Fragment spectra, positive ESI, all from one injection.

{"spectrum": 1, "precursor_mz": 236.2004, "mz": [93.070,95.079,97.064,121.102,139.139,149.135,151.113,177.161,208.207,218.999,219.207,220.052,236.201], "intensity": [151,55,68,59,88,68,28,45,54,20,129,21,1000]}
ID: C15H26NO+; most likely C15H25NO as [M+H]+. No structure assigned. RT 6.0 min.

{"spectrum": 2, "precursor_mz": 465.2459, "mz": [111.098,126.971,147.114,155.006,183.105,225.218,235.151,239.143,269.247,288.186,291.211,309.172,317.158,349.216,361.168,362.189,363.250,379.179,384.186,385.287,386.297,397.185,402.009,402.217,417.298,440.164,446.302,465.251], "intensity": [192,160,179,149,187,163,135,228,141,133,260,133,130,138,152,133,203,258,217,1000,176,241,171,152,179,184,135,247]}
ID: Best ion formula, uncertain: C20H42NaO8S+. This scan alone may not settle the call. Much of the strong signal is not assigned to this ion. RT 6.0 min.

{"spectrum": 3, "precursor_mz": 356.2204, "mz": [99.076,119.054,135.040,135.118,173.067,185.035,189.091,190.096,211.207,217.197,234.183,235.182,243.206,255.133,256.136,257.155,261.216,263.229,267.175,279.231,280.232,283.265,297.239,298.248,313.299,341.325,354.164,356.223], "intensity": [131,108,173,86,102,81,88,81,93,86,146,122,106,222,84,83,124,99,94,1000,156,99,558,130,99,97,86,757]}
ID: Best ion formula, uncertain: C22H30NO3+. This scan alone may not settle the call. Much of the strong signal is not assigned to this ion. RT 6.3 min.

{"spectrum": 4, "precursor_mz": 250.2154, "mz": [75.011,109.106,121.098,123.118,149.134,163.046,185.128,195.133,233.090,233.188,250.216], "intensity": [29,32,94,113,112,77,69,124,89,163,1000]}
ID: Best ion formula, uncertain: C16H28NO+. RT 6.3 min.

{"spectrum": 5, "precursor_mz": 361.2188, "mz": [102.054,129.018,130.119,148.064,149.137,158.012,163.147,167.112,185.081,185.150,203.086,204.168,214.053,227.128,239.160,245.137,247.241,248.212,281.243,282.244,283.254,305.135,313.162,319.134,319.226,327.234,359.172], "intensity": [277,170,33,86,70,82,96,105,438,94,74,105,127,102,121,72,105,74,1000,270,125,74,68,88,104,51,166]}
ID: The ion is C18H33O7+. This scan alone may not settle the call. Much of the strong signal is not assigned to this ion. RT 6.4 min.

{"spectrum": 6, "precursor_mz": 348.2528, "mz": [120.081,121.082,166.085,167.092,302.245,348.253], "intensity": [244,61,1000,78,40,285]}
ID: Formula candidates: C21H34NO3+ (49% of fragment height). If right, neutral C21H33NO3, [M+H]+. Under C21H34NO3+: fragment formulas: 302.245 C20H32NO+, 166.085 C9H12NO2+, 120.081 C8H10N+. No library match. RT 6.4 min.

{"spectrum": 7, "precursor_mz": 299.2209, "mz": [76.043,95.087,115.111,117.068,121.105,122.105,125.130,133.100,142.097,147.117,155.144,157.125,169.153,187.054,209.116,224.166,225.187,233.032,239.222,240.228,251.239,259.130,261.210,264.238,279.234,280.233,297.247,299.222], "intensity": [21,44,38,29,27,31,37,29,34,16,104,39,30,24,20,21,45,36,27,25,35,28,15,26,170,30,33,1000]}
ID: Low-mass fragments fit 155.144 C10H19O+, 95.087 C7H11+. No confident formula. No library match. RT 6.5 min.

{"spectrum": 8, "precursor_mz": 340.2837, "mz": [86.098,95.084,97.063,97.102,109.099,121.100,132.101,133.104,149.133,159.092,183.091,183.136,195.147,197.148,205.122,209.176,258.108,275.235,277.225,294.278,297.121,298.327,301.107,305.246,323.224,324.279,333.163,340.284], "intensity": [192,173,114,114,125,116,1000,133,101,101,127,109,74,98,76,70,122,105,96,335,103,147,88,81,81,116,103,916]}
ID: A weak lead: FA 14:1 amide of leucine, C20H37NO3, [M+H]+. RT 6.6 min.

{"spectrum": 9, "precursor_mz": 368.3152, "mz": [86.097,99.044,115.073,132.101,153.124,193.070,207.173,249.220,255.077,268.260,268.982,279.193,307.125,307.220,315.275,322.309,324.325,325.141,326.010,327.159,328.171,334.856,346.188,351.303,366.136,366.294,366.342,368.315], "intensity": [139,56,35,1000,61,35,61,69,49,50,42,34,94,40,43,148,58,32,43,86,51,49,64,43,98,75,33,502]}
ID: C22H42NO3+; most likely C22H41NO3 as [M+H]+. No structure assigned. Class: Carboxylic acids and derivatives. RT 7.2 min.
Peaks:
  86.097 C5H12N+
  99.044 C5H7O2+
  132.101 C6H14NO2+
  207.173 C14H23O+
  249.220 C17H29O+
  322.309 C21H40NO+ (CH2O2 lost)
  324.325 C21H42NO+ (CO2 lost)
  368.315 C22H42NO3+ precursor

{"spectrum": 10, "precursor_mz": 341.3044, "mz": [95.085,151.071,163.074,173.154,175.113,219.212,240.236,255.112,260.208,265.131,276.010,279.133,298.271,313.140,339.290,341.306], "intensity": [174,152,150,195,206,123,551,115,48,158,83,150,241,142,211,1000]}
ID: Best ion formula, uncertain: C21H41O3+. This ion alone may not settle the call. RT 7.9 min.

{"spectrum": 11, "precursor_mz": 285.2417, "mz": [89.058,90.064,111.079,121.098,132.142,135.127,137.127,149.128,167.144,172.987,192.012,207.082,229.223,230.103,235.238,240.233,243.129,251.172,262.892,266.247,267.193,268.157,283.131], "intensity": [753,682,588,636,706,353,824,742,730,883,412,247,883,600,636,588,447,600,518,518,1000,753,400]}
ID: Low-mass fragments fit 167.144 C11H19O+. No confident formula. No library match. RT 8.2 min.

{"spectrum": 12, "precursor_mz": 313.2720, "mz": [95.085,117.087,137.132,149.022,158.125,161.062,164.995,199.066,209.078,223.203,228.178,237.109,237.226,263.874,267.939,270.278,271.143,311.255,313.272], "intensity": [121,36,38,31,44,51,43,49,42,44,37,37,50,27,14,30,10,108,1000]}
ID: Best ion formula, uncertain: C19H37O3+. This ion alone may not settle the call. RT 8.3 min.

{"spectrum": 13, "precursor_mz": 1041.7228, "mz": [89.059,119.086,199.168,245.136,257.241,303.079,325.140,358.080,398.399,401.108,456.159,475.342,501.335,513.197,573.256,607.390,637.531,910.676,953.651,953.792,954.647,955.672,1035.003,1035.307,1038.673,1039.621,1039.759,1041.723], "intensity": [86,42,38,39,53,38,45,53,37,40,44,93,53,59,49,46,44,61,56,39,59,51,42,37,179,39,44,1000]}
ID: Low-mass fragments fit 119.086 C9H11+, 89.059 C4H9O2+. No confident formula. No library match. RT 8.4 min.

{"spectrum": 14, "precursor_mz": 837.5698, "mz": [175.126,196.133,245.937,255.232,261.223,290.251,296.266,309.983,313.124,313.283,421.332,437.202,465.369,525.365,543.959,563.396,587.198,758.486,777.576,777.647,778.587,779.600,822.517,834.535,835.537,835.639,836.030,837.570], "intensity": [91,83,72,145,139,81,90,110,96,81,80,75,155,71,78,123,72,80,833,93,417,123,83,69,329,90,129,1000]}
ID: Best ion formula, uncertain: C42H86KO13+. This ion alone may not settle the call. RT 8.5 min.

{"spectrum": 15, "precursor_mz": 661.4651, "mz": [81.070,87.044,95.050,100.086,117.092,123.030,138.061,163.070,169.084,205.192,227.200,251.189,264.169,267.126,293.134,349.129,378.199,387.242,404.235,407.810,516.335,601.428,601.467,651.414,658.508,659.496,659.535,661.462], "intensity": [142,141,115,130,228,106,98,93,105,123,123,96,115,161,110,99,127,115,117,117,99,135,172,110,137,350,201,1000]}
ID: Best ion formula, uncertain: C34H70KO9+. This ion alone may not settle the call. RT 8.6 min.

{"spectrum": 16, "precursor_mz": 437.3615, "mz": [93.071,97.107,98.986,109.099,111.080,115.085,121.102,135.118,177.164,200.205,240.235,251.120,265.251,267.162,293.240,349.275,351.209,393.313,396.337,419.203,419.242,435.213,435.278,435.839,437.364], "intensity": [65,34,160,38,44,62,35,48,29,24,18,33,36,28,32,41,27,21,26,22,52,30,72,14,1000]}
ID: Low-mass fragments fit 121.102 C9H13+, 115.085 C5H11N2O+. No confident formula. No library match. RT 8.7 min.

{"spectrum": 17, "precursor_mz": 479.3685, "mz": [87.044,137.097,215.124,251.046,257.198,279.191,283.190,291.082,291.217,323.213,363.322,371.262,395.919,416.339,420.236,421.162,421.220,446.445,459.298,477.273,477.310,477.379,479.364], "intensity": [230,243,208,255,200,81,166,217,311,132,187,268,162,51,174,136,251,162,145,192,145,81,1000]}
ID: Low-mass fragments fit 137.097 C9H13O+, 87.044 C4H7O2+. No confident formula. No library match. RT 9.1 min.

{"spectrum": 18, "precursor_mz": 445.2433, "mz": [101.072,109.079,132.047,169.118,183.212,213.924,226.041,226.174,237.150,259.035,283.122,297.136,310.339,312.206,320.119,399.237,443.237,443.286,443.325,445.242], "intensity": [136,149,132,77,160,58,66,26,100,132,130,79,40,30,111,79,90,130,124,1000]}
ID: Neutral losses: CH2O2 to 399.237. Low-mass fragments fit 101.072 C4H9N2O+. No confident formula. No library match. RT 9.8 min.

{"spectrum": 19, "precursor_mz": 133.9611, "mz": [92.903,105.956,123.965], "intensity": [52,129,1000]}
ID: Reads as inorganic or metal-containing ion. This scan alone may not settle the call. RT 9.8 min.

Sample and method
Organism or sample type: Homo sapiens
Instrument: maXis
Study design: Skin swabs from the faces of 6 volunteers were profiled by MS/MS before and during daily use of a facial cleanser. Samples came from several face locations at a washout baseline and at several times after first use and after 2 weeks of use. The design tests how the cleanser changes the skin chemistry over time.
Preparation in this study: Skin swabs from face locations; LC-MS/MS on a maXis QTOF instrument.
Time: day 14, 88 hours after use
Treatment: Colgate facial cleanser
Material: facial skin swab
Project: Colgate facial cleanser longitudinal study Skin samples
Tags: Facial cleanser, skin, temporal
Accession: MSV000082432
